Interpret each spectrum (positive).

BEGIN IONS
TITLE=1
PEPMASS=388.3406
116.0665 11
117.0707 11
124.9964 11
129.0902 100 C7H13O2+
130.0909 10
149.0126 9
149.0513 13
194.0611 9
202.1311 9
206.1318 10
247.1751 13
267.2897 11
282.2836 9
313.2082 12
END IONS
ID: Ion formula probably C22H46NO4+. (p = 0.60). It comes off at 410 s.

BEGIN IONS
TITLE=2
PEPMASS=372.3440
95.0908 15
104.0697 13 C4H10NO2+
123.1110 11
124.0834 10
129.0910 100 C7H13O2+
134.0662 12
136.0831 14
140.9870 13
191.1231 11
198.9713 10
250.2538 11
270.2763 88 C17H36NO+
271.2791 28
309.1761 11
END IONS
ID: Ion formula probably C22H46NO3+. (p = 0.60). It comes off at 410 s.

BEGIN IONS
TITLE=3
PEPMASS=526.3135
155.0051 16
163.0792 11
173.0202 9 C3H10O6P+
184.0717 100 C5H15NO4P+
184.1337 9 C10H18NO2+
186.0702 9
206.0607 11 C14H8NO+
242.2832 26 C16H36N+
244.2991 10
337.1983 9
341.3023 51 C21H41O3+
342.3075 19
355.2750 9
465.2392 10
END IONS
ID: A weak lead: LPS 18:0, C24H48NO9P, [M+H]+. A better scan would help confirm this. (p = 0.62). It comes off at 415 s.

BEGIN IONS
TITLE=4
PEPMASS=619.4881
184.0717 9
265.0038 10
317.2035 19
318.2074 11
319.2243 11
321.2379 100 C18H34NaO3+
322.2454 29
323.2336 18
335.0746 9
339.2301 9
341.3046 13 C21H41O3+
355.2227 12
443.2569 9
489.3780 9
END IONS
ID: Ion formula probably C36H68NaO6+. A better scan would help confirm this. (p = 0.80). It comes off at 417 s.

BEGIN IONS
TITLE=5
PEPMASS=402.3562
139.0912 7
162.9498 6
184.0712 10
185.0845 7
199.1202 6
210.1069 7
228.9833 7
254.1372 8
266.2705 6
283.2608 100 C18H35O2+
284.2641 36
291.1960 6
339.2153 10
402.3607 9 precursor
END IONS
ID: Ion formula probably C23H48NO4+. (p = 0.60). It comes off at 420 s.

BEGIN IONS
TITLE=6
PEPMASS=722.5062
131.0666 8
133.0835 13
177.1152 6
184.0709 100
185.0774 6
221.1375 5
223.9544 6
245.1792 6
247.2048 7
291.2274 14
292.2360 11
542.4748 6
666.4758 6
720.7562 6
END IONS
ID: Ion formula probably C41H73NO7P+. A better scan would help confirm this. It comes off at 424 s.

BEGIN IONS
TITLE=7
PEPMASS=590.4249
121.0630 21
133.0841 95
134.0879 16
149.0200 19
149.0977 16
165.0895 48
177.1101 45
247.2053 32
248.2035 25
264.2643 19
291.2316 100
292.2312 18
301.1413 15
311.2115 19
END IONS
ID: Ion formula probably C31H60NO9+. A better scan would help confirm this. Much of the strong signal is not assigned to this ion. It comes off at 427 s.

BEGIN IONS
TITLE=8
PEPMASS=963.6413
117.0902 16 C6H13O2+
155.0866 10
184.0771 18
186.0838 11
308.2999 11
341.3078 37
342.3036 15
441.2168 10
465.3220 12
482.3237 100
483.3269 17
484.3448 11
505.3163 10
550.3002 13
END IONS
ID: Ion formula probably C46H97N2O14P2+. A better scan would help confirm this. (p = 0.77). It comes off at 433 s.

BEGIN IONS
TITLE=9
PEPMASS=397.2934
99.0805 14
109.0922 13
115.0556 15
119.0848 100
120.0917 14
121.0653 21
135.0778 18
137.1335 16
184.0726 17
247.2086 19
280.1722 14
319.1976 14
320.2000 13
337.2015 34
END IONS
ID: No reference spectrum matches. No confident formula. Fragments with one fitting formula: 121.0653 C8H9O+, 119.0848 C9H11+, 99.0805 C6H11O+. It comes off at 434 s.

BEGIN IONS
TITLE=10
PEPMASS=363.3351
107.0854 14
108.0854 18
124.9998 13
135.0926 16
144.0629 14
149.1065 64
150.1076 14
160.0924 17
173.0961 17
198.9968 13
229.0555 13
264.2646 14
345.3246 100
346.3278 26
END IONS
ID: Ion formula probably C23H43N2O+. Much of the strong signal is not assigned to this ion. It comes off at 434 s.

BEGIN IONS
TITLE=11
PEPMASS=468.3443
98.9843 13 H4O4P+
109.0776 9
129.1388 11
155.0247 9
173.0145 13
201.0886 10 C6H18O5P+
208.1061 10
228.9682 9
294.3135 100 C20H40N+
295.3142 38
312.3246 23 C20H42NO+
355.2000 11
392.2957 9
466.4977 10
END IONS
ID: A weak lead: LPE O-18:0, C23H50NO6P, [M+H]+. A better scan would help confirm this. (p = 0.66). It comes off at 441 s.

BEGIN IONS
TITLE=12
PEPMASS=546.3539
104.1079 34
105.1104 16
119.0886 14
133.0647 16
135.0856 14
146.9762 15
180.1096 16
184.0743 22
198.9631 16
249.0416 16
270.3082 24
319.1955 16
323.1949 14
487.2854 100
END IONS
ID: Ion formula probably C26H54NNaO7P+. A better scan would help confirm this. It comes off at 441 s.

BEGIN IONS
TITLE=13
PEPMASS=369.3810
98.0582 9
109.1007 15 C8H13+
119.0927 9
135.1133 10
137.0938 9
137.1288 9
167.1868 9
281.1986 9
311.3439 9
322.3413 10
324.3237 100 C21H42NO+ loss of C2H7N
325.2101 9
325.3282 30
327.2172 10
END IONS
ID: Ion formula probably C23H49N2O+. (p = 0.69). It comes off at 442 s.
Candidates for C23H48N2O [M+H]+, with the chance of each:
Stearamidopropyl dimethylamine, CCCCCCCCCCCCCCCCCC(=O)NCCCN(C)C, p=0.32
N-[3-(dimethylamino)propyl]-16-methylheptadecanamide, CC(C)CCCCCCCCCCCCCCC(=O)NCCCN(C)C, p=0.11
N-[1-(dimethylamino)propan-2-yl]octadecanamide, CCCCCCCCCCCCCCCCCC(=O)NC(C)CN(C)C, p=0.05
other, p=0.52

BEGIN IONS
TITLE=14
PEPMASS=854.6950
104.1092 7
184.0718 100 C5H15NO4P+
185.0773 9
186.0728 9
204.0844 13
283.0102 7
366.1378 7
467.3825 7 C25H56O5P+
468.3242 7
478.3277 7 C24H49NO6P+
526.2854 7
579.5305 9 C37H71O4+
695.4135 7
852.6688 6
END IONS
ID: C50H97NO7P+; most likely C50H96NO7P as [M+H]+. No structure assigned. (p = 0.75). It comes off at 443 s.

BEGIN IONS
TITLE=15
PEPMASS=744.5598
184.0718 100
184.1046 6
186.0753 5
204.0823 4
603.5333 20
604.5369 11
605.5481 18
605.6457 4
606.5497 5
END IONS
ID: Ion formula probably C40H79N3O7P+. (p = 0.58). It comes off at 444 s.

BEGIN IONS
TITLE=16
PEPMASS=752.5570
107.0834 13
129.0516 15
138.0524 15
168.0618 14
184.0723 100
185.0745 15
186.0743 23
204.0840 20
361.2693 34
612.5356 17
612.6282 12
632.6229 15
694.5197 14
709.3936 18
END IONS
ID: Ion formula probably C43H79NO7P+. Much of the strong signal is not assigned to this ion. It comes off at 450 s.

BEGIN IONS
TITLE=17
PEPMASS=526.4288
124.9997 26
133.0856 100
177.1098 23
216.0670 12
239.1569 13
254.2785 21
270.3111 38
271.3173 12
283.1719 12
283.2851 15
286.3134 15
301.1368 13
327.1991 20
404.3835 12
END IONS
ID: Ion formula probably C27H60NO8+. Much of the strong signal is not assigned to this ion. It comes off at 454 s.

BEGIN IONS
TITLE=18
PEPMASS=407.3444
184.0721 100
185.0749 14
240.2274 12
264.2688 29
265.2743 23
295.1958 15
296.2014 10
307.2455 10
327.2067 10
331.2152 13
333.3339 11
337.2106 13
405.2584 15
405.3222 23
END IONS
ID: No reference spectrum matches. No confident formula. It comes off at 461 s.

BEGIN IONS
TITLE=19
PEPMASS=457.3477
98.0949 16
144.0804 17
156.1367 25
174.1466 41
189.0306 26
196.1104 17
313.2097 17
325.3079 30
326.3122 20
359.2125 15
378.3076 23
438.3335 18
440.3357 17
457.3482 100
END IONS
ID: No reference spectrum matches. No confident formula. Losses from the precursor: C5H8O4 to 325.3079. Fragments with one fitting formula: 144.0804 C10H10N+. It comes off at 482 s.

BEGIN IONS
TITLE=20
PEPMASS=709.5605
184.0718 100 C5H15NO4P+
185.0737 16
351.2475 4
353.2661 12
354.2667 5
379.2811 21
381.2823 4
404.2352 5
566.5488 12
567.5507 5
653.4711 4
END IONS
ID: Probably SM 36:3;O2, C41H79N2O6P, as [M+H-H2O]+. (p = 0.75). It comes off at 485 s.

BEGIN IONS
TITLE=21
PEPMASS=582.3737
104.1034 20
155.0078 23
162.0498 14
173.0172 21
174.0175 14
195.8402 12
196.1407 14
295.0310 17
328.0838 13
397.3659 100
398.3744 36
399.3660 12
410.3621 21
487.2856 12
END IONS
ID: A weak lead: LPS 22:0, C28H56NO9P, [M+H]+. It comes off at 486 s.

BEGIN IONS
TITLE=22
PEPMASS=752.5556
124.0191 5
135.1143 5
147.0701 5
184.0716 100 C5H15NO4P+
185.0748 7
294.3144 5 C20H40N+
361.2741 17 C23H37O3+
362.2727 7
392.2845 13
613.5556 5 C41H73O3+
630.6362 6
695.5177 8
697.4832 7
709.3837 11
END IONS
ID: Ion formula probably C43H79NO7P+. (p = 0.89). It comes off at 486 s.

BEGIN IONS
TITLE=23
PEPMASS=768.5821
164.0058 7
168.0682 4
184.0722 100 C5H15NO4P+
185.0754 9
301.1903 4 C16H30O3P+
510.5497 5
580.5454 4 C40H70NO+
627.5378 14
628.5405 9 C37H75NO4P+
710.5287 5
766.5404 5
768.5872 6 precursor
END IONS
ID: Probably PC O-36:4, C44H82NO7P, as [M+H]+. (p = 0.75). It comes off at 490 s.

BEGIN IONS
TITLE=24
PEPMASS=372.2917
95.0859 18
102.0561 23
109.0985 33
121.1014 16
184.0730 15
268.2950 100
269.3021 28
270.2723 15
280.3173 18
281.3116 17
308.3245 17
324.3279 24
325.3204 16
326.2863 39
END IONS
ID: Ion formula probably C21H42NO2S+. A better scan would help confirm this. Much of the strong signal is not assigned to this ion. It comes off at 497 s.

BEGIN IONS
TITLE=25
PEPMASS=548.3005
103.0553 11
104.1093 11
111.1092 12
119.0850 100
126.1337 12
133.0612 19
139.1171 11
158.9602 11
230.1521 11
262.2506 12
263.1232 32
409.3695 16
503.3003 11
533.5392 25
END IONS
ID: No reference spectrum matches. No confident formula. Fragments with one fitting formula: 119.0850 C9H11+. It comes off at 498 s.

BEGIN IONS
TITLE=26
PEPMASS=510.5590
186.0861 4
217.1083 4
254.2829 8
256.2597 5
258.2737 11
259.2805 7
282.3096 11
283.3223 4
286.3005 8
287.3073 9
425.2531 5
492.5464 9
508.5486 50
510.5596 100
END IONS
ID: Ion formula probably C34H72NO+. It comes off at 504 s.

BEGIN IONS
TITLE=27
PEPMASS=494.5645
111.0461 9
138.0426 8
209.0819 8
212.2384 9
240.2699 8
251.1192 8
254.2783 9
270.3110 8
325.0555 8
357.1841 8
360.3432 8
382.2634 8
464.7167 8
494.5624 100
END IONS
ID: Ion formula probably C34H72N+. A better scan would help confirm this. It comes off at 505 s.

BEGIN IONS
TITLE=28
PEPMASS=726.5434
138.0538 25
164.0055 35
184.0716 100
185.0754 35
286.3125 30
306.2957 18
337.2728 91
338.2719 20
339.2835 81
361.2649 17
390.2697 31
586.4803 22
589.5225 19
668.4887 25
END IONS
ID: Ion formula probably C41H77NO7P+. A better scan would help confirm this. It comes off at 511 s.

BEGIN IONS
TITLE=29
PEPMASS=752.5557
146.9802 10
184.0714 100 C5H15NO4P+
185.0722 17
186.0745 15
204.0840 8
361.2738 23 C23H37O3+
362.2763 10
392.2898 10 C20H43NO4P+
611.5339 7 C41H71O3+
695.4604 9
697.4808 12
709.3765 11
710.3801 10
711.3763 10
END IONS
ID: Ion formula probably C43H79NO7P+. (p = 0.84). It comes off at 517 s.

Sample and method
Organism or sample type: Homo sapiens
MS platform: maXis
Treatment: culture in medium at set pH
Material: cystic fibrosis sputum
Clinical group: cystic fibrosis
Dose: pH 8.5
Title: WinCF pH Experiment Dec 2015
MassIVE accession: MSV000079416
